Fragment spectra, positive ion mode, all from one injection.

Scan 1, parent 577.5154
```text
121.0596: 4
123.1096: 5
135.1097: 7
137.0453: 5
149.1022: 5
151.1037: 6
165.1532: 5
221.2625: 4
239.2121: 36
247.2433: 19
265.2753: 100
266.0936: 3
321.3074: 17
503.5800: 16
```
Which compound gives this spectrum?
Composition C37H69O4+; not identified further. A better scan would help confirm this. Some main peaks are unassigned, so the spectrum may be mixed. It comes off at 2635 s.

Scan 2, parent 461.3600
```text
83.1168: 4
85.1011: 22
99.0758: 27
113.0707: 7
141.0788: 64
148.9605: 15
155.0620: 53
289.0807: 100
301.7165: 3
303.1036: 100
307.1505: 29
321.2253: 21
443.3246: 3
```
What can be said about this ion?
Composition C29H49O4+; not identified further. A better scan would help confirm this. Some main peaks are unassigned, so the spectrum may be mixed. It comes off at 2636 s.

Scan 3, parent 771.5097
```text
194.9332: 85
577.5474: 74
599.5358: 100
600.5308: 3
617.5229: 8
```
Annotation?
Best ion formula, uncertain: C40H77NaO10P+. It comes off at 2626 s.
Peaks:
617.5229 C36H74O5P+
599.5358 C38H72NaO3+

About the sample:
Sample origin: Mus musculus
Acquired on: LTQ Orbitrap Velos
Method: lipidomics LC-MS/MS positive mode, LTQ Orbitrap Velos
Material: lung
Time: 1 days
Dataset: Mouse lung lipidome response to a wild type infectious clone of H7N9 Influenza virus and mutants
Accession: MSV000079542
